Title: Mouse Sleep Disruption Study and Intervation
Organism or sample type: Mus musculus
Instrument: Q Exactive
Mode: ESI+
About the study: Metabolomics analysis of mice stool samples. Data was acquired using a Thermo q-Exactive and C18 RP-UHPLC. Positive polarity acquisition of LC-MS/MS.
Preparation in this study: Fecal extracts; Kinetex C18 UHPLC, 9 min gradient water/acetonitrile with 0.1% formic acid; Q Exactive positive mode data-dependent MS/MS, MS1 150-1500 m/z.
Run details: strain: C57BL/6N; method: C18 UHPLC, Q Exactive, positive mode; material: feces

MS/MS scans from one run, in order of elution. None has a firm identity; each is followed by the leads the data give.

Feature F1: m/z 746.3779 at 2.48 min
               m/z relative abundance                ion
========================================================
           70.0655                999           C4H8N+
           72.0812                866          C4H10N+
           84.0446                116          C4H6NO+
           84.0810                133          C5H10N+
           86.0967                799          C5H12N+
          102.0551                145         C4H8NO2+
          120.0811                163
          129.1023                398
          171.1130                173       C8H15N2O2+
          197.1288                155      C10H17N2O2+
          199.1082                139       C9H15N2O3+
          201.1235                251       C9H17N2O3+
          215.1397                326      C10H19N2O3+
          225.1238                322      C11H17N2O3+
          240.1344                113      C11H18N3O3+
          247.1113                851
          258.1447                165      C11H20N3O4+
          348.1596                255
-> Tentative composition C32H56N7O11S+.

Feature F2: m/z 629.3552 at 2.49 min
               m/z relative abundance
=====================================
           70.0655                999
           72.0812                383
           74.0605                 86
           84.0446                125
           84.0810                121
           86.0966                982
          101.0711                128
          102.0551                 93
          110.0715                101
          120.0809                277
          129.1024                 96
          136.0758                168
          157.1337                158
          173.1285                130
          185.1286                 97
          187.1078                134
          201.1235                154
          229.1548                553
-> Small ions: 102.0551 C4H8NO2+, 101.0711 C4H9N2O+, 86.0966 C5H12N+, 84.0810 C5H10N+, 84.0446 C4H6NO+, 74.0605 C3H8NO+, 72.0812 C4H10N+, 70.0655 C4H8N+. Possible markers: 86.0966 (leucine or isoleucine immonium), 70.0655 (proline immonium). No confident formula. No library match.

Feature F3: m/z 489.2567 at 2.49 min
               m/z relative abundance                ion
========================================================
           70.0655                487           C4H8N+
           72.0811                268          C4H10N+
           84.0446                 96          C4H6NO+
           84.0810                 97          C5H10N+
           86.0966                999          C5H12N+
          102.0551                 78         C4H8NO2+
          104.0529                 77
          120.0809                184
          132.1020                113        C6H14NO2+
          159.0918                 92        C10H11N2+
          197.1285                117      C10H17N2O2+
          200.1396                 79       C9H18N3O2+
          201.1235                375       C9H17N2O3+
          228.1346                 74      C10H18N3O3+
          229.1190                100      C10H17N2O4+
          229.1548                116      C11H21N2O3+
          243.1340                198      C11H19N2O4+
          263.1396                 72      C14H19N2O3+
-> Composition C21H37N4O9+; not identified further. This scan alone may not settle the call.

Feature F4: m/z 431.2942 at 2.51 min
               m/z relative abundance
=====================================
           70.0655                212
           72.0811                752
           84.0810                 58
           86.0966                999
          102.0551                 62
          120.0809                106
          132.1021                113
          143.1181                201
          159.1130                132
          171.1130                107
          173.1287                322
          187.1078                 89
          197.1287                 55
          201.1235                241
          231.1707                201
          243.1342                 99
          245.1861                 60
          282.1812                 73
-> Small ions: 102.0551 C4H8NO2+, 86.0966 C5H12N+, 84.0810 C5H10N+, 72.0811 C4H10N+, 70.0655 C4H8N+. Possible markers: 86.0966 (leucine or isoleucine immonium), 70.0655 (proline immonium). Ranked ion formulas (unconfirmed): C22H43N2O4S+ 0.27. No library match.

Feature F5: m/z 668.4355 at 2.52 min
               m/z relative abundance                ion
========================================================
           70.0655                663           C4H8N+
           72.0811                268          C4H10N+
           84.0446                 76          C4H6NO+
           84.0811                 83          C5H10N+
           86.0966                772          C5H12N+
          101.0711                 71         C4H9N2O+
          104.0530                 73
          110.0714                203          C5H8N3+
          120.0809                248
          136.0759                163         C8H10NO+
          147.0766                270       C5H11N2O3+
          159.0918                113        C10H11N2+
          185.1651                291       C10H21N2O+
          213.1600                474      C11H21N2O2+
          244.1294                999
          245.1327                107
          301.1538                 74
          326.2439                223      C17H32N3O3+
-> Tentative composition C32H58N7O8+.

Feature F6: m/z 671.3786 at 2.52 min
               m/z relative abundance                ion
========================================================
           70.0655                940           C4H8N+
           72.0812                322          C4H10N+
           84.0445                 85          C4H6NO+
           84.0810                116          C5H10N+
           86.0966                999          C5H12N+
          102.0551                 89         C4H8NO2+
          110.0715                 76          C5H8N3+
          116.0708                 88        C5H10NO2+
          120.0810                260
          136.0759                223         C8H10NO+
          159.0921                 71        C10H11N2+
          177.1023                 87       C10H13N2O+
          215.1395                903      C10H19N2O3+
          216.1427                 95
          217.0820                249       C8H13N2O5+
          245.0765                533       C9H13N2O6+
          314.2065                 71
          358.1613                308
-> Tentative composition C34H51N6O8+. This ion alone may not settle the call.

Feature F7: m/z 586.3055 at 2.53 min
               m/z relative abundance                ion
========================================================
           70.0655                936           C4H8N+
           72.0812                250          C4H10N+
           84.0446                187          C4H6NO+
           86.0966                999          C5H12N+
          102.0551                418         C4H8NO2+
          120.0809                117
          132.1020                151        C6H14NO2+
          173.0560                 98        C6H9N2O4+
          185.0923                383       C8H13N2O3+
          195.0764                110       C9H11N2O3+
          197.1287                120      C10H17N2O2+
          213.0872                382       C9H13N2O4+
          215.1395                171      C10H19N2O3+
          227.1028                118      C10H15N2O4+
          229.1550                221      C11H21N2O3+
          244.0928                186       C9H14N3O5+
          342.1302                526      C14H20N3O7+
          357.1771                 88
-> [M+H]+ of C26H43N5O10; a weak lead is CCC(C)C(NC(=O)C(CC(=O)O)NC(=O)C(NC(=O)C1CCCN1C(=O)C(N)CCC(=O)O)C(C)CC)C(=O)O or something close to it.

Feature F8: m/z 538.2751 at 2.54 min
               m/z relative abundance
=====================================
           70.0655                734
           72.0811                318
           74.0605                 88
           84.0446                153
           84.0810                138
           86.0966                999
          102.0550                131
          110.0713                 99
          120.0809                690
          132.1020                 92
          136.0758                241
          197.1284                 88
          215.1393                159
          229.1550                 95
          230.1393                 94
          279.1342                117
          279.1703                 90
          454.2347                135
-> Small ions: 110.0713 C5H8N3+, 102.0550 C4H8NO2+, 86.0966 C5H12N+, 84.0810 C5H10N+, 84.0446 C4H6NO+, 74.0605 C3H8NO+, 72.0811 C4H10N+, 70.0655 C4H8N+. Possible markers: 86.0966 (leucine or isoleucine immonium), 84.0446 (glutamate or glutamine fragment), 70.0655 (proline immonium). Ranked ion formulas (unconfirmed): C26H40N3O9+ 0.12. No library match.

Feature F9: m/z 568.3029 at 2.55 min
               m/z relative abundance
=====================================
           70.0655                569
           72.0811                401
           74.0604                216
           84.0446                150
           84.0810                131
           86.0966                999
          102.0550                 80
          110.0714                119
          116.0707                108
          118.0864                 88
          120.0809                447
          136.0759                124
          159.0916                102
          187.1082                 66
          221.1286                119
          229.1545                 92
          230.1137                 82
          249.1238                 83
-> Small ions: 159.0916 C10H11N2+, 118.0864 C5H12NO2+, 116.0707 C5H10NO2+, 102.0550 C4H8NO2+, 86.0966 C5H12N+, 84.0810 C5H10N+, 84.0446 C4H6NO+, 74.0604 C3H8NO+, 72.0811 C4H10N+, 70.0655 C4H8N+. Possible markers: 86.0966 (leucine or isoleucine immonium), 84.0446 (glutamate or glutamine fragment), 70.0655 (proline immonium). No confident formula. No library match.

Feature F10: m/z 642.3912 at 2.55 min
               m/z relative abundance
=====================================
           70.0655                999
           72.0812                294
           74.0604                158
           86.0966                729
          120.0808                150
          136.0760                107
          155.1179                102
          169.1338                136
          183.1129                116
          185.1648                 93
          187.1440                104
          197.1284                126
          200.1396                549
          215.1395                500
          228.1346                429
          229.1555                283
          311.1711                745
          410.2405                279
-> Small ions: 136.0760 C8H10NO+, 86.0966 C5H12N+, 74.0604 C3H8NO+, 72.0812 C4H10N+, 70.0655 C4H8N+. Possible markers: 86.0966 (leucine or isoleucine immonium), 70.0655 (proline immonium). No confident formula. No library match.

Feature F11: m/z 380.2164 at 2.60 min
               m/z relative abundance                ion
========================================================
           70.0655                222           C4H8N+
           72.0811                334          C4H10N+
           74.0604                175          C3H8NO+
           84.0810                 75          C5H10N+
           86.0966                708          C5H12N+
           87.0998                 73
          120.0809                999
          121.0843                210
          132.1021                120        C6H14NO2+
          173.1289                135       C8H17N2O2+
          176.1072                435        C11H14NO+
          180.1021                103       C10H14NO2+
          221.1289                363      C12H17N2O2+
          233.1484                158
          234.1701                 79       C11H24NO4+
          249.1236                229      C13H17N2O3+
          267.1676                 94
          291.1953                 96 C18H27O3+ loss of CH3N3O2
-> [M+H]+ of C19H29N3O5; a weak lead is Leu-Thr-Phe, CC(C)CC(N)C(=O)NC(C(=O)NC(Cc1ccccc1)C(=O)O)C(C)O or something close to it.

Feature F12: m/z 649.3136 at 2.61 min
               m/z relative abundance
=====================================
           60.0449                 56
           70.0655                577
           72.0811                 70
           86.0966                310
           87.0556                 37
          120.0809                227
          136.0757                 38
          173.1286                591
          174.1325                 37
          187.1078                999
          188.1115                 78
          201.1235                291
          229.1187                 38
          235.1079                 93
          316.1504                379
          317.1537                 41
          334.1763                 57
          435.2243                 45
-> Small ions: 86.0966 C5H12N+, 72.0811 C4H10N+, 70.0655 C4H8N+, 60.0449 C2H6NO+. Possible markers: 86.0966 (leucine or isoleucine immonium), 70.0655 (proline immonium). No confident formula. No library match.

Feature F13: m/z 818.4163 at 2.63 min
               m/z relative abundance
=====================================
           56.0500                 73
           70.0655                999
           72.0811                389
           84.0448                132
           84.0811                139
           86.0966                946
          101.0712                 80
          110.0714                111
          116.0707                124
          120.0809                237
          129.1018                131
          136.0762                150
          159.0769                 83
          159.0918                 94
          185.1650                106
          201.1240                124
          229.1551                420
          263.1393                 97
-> Small ions: 159.0918 C10H11N2+, 136.0762 C8H10NO+, 116.0707 C5H10NO2+, 110.0714 C5H8N3+, 101.0712 C4H9N2O+, 86.0966 C5H12N+, 84.0811 C5H10N+, 84.0448 C4H6NO+, 72.0811 C4H10N+, 70.0655 C4H8N+, 56.0500 C3H6N+. Possible markers: 136.0762 (tyrosine immonium), 86.0966 (leucine or isoleucine immonium), 70.0655 (proline immonium). No confident formula. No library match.

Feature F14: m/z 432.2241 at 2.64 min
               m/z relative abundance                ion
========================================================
           70.0655                402           C4H8N+
           72.0811                255          C4H10N+
           86.0966                686          C5H12N+
          130.0652                330           C9H8N+
          132.0809                287          C9H10N+
          143.0453                234        C5H7N2O3+
          159.0919                999        C10H11N2+
          170.0602                403         C11H8NO+
          187.0869                306       C11H11N2O+
          214.0977                152       C12H12N3O+
          239.0815                169      C14H11N2O2+
          256.1081                176      C14H14N3O2+
          263.1392                177      C14H19N2O3+
          273.1347                306      C14H17N4O2+
          274.1174                387      C14H16N3O3+
          284.1025                319      C15H14N3O3+
          301.1288                161      C15H17N4O3+
          302.1112                157
-> [M+H]+ of C21H29N5O5; a weak lead is CCC(C)C(NC(=O)C(CC(N)=O)NC(=O)C(N)Cc1c[nH]c2ccccc12)C(=O)O or something close to it. Likely class: Polypeptides.

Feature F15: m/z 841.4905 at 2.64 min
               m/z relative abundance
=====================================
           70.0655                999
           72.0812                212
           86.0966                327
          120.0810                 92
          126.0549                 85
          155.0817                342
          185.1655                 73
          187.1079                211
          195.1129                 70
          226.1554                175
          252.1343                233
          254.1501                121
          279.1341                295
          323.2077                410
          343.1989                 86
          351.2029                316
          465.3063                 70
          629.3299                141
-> Small ions: 86.0966 C5H12N+, 72.0812 C4H10N+, 70.0655 C4H8N+. Possible markers: 86.0966 (leucine or isoleucine immonium), 70.0655 (proline immonium). No confident formula. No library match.

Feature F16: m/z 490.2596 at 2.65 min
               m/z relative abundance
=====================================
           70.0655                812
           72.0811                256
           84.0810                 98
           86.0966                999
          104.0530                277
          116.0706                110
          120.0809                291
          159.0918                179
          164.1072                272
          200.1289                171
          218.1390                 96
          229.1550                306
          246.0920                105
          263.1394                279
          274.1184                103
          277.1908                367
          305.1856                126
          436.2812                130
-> Small ions: 159.0918 C10H11N2+, 116.0706 C5H10NO2+, 86.0966 C5H12N+, 84.0810 C5H10N+, 72.0811 C4H10N+, 70.0655 C4H8N+. Possible markers: 159.0918 (tryptophan immonium), 86.0966 (leucine or isoleucine immonium), 70.0655 (proline immonium). No confident formula. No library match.

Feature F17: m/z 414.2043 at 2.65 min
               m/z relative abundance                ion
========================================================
           70.0655                213           C4H8N+
           72.0811                325          C4H10N+
           74.0604                 82          C3H8NO+
           86.0966                999          C5H12N+
          116.0708                 70        C5H10NO2+
          120.0809                405
          143.1181                 79        C7H15N2O+
          157.1337                158        C8H17N2O+
          166.0865                 80        C9H12NO2+
          171.1131                 75       C8H15N2O2+
          176.1072                192        C11H14NO+
          185.1286                159       C9H17N2O2+
          199.1807                228
          221.1289                379      C12H17N2O2+
          227.1757                 97      C12H23N2O2+
          231.1705                103
          249.1234                129      C13H17N2O3+
          284.1969                 67
-> [M+H]+ of C22H27N3O5; a weak lead is Phe-Thr-Phe, CC(O)C(NC(=O)C(N)Cc1ccccc1)C(=O)NC(Cc1ccccc1)C(=O)O or something close to it. Likely class: Polypeptides.
Ranked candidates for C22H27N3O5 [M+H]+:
11% Phe-Thr-Phe, CC(O)C(NC(=O)C(N)Cc1ccccc1)C(=O)NC(Cc1ccccc1)C(=O)O
3% Thr-Phe-Phe, CC(O)C(N)C(=O)NC(Cc1ccccc1)C(=O)NC(Cc1ccccc1)C(=O)O
86% other

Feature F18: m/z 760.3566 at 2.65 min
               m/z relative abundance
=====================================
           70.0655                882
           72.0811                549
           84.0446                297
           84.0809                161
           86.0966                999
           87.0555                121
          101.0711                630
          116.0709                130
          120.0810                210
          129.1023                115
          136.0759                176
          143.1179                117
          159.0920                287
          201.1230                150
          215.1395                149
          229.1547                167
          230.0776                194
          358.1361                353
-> Small ions: 159.0920 C10H11N2+, 136.0759 C8H10NO+, 116.0709 C5H10NO2+, 101.0711 C4H9N2O+, 87.0555 C3H7N2O+, 86.0966 C5H12N+, 84.0809 C5H10N+, 84.0446 C4H6NO+, 72.0811 C4H10N+, 70.0655 C4H8N+. Possible markers: 159.0920 (tryptophan immonium), 136.0759 (tyrosine immonium), 86.0966 (leucine or isoleucine immonium). No confident formula. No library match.

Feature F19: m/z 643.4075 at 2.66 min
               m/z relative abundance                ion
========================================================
           70.0655                836           C4H8N+
           72.0811                459          C4H10N+
           84.0446                139          C4H6NO+
           84.0811                116          C5H10N+
           86.0966                999          C5H12N+
           87.0555                225         C3H7N2O+
          102.0550                116         C4H8NO2+
          120.0808                310
          129.1022                130
          136.0757                289         C8H10NO+
          173.1287                236       C8H17N2O2+
          187.1443                335       C9H19N2O2+
          200.1398                220       C9H18N3O2+
          201.1233                230       C9H17N2O3+
          215.1393                264      C10H19N2O3+
          228.1346                345      C10H18N3O3+
          229.1549                684      C11H21N2O3+
          285.1557                200
-> Ion C30H55N6O9+, likely [M+H]+ of C30H54N6O9; structure open.

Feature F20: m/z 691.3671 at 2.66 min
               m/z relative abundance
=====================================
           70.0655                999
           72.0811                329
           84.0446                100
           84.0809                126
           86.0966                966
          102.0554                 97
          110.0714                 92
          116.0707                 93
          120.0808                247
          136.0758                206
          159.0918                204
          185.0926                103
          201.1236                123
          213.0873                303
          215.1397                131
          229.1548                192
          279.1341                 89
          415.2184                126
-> Small ions: 159.0918 C10H11N2+, 116.0707 C5H10NO2+, 102.0554 C4H8NO2+, 86.0966 C5H12N+, 84.0809 C5H10N+, 84.0446 C4H6NO+, 72.0811 C4H10N+, 70.0655 C4H8N+. Possible markers: 159.0918 (tryptophan immonium), 86.0966 (leucine or isoleucine immonium), 70.0655 (proline immonium). No confident formula. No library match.

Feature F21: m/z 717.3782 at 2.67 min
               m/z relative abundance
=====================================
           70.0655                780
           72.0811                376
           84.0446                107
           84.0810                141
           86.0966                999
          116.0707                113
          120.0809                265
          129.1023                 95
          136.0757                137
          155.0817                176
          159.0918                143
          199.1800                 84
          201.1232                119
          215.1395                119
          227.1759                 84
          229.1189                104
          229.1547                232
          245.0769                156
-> Small ions: 159.0918 C10H11N2+, 155.0817 C7H11N2O2+, 116.0707 C5H10NO2+, 86.0966 C5H12N+, 84.0810 C5H10N+, 84.0446 C4H6NO+, 72.0811 C4H10N+, 70.0655 C4H8N+. Possible markers: 86.0966 (leucine or isoleucine immonium), 70.0655 (proline immonium). No confident formula. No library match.

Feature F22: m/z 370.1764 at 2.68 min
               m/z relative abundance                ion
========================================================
           70.0655                 80           C4H8N+
           72.0811                 33
           84.0809                 32
           86.0966                114          C5H12N+
          116.0708                 24
          120.0809                999
          121.0844                 75
          166.0865                251        C9H12NO2+
          167.0902                 22
          177.1024                799       C10H13N2O+
          178.1059                 86
          205.0974                114      C11H13N2O2+
-> [M+H]+ of C20H23N3O4; a weak lead is Gly-Phe-Phe, NCC(=O)NC(Cc1ccccc1)C(=O)NC(Cc1ccccc1)C(=O)O or something close to it.
Ranked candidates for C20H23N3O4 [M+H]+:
66% Gly-Phe-Phe, NCC(=O)NC(Cc1ccccc1)C(=O)NC(Cc1ccccc1)C(=O)O
5% Phe-Gly-Phe, NC(Cc1ccccc1)C(=O)NCC(=O)NC(Cc1ccccc1)C(=O)O
29% other

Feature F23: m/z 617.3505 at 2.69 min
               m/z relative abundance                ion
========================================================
           70.0655                631           C4H8N+
           72.0812                768          C4H10N+
           74.0604                 97          C3H8NO+
           84.0447                 97          C4H6NO+
           84.0810                110          C5H10N+
           86.0966                999          C5H12N+
          116.0706                 83        C5H10NO2+
          120.0810                167
          129.1025                 70
          136.0756                 91         C8H10NO+
          143.1181                 72        C7H15N2O+
          159.0919                231        C10H11N2+
          187.1444                 68       C9H19N2O2+
          201.1237                124       C9H17N2O3+
          215.1393                188      C10H19N2O3+
          229.1548                260      C11H21N2O3+
          244.1296                166      C10H18N3O4+
          272.1241                198      C11H18N3O5+
-> Tentative composition C27H49N6O10+.

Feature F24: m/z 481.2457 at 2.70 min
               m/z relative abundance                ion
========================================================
           70.0655                345           C4H8N+
           72.0812                372          C4H10N+
           84.0810                103          C5H10N+
           86.0966                999          C5H12N+
           87.0999                 95
          110.0715                109          C5H8N3+
          120.0809                330
          130.0653                 74           C9H8N+
          132.1019                 70        C6H14NO2+
          136.0759                102         C8H10NO+
          141.1023                 80        C7H13N2O+
          159.0919                195        C10H11N2+
          185.1651                112       C10H21N2O+
          187.0873                 94       C11H11N2O+
          187.1443                102       C9H19N2O2+
          255.1528                 78
          272.1757                233       C16H22N3O+
          368.2163                109
-> [M+H]+ of C26H32N4O5; a weak lead is CCC(C)C(NC(=O)C(N)Cc1c[nH]c2ccccc12)C(=O)NC(Cc1ccc(O)cc1)C(=O)O or something close to it.
Ranked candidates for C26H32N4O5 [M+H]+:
9% CCC(C)C(NC(=O)C(N)Cc1c[nH]c2ccccc12)C(=O)NC(Cc1ccc(O)cc1)C(=O)O
4% CC(C)CC(N)C(=O)NC(Cc1c[nH]c2ccccc12)C(=O)NC(Cc1ccc(O)cc1)C(=O)O
87% other

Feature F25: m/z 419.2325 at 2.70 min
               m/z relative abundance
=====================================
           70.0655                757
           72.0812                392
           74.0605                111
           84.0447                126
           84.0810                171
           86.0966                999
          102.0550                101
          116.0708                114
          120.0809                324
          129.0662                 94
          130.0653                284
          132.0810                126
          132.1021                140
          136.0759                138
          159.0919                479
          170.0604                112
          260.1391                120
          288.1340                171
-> Small ions: 159.0919 C10H11N2+, 136.0759 C8H10NO+, 132.1021 C6H14NO2+, 132.0810 C9H10N+, 130.0653 C9H8N+, 129.0662 C5H9N2O2+, 116.0708 C5H10NO2+, 102.0550 C4H8NO2+, 86.0966 C5H12N+, 84.0810 C5H10N+, 84.0447 C4H6NO+, 74.0605 C3H8NO+, 72.0812 C4H10N+, 70.0655 C4H8N+. Possible markers: 159.0919 (tryptophan immonium), 130.0653 (indole methylene), 86.0966 (leucine or isoleucine immonium). Ranked ion formulas (unconfirmed): C26H31N2O3+ 0.42; C18H35N4O5S+ 0.09. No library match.
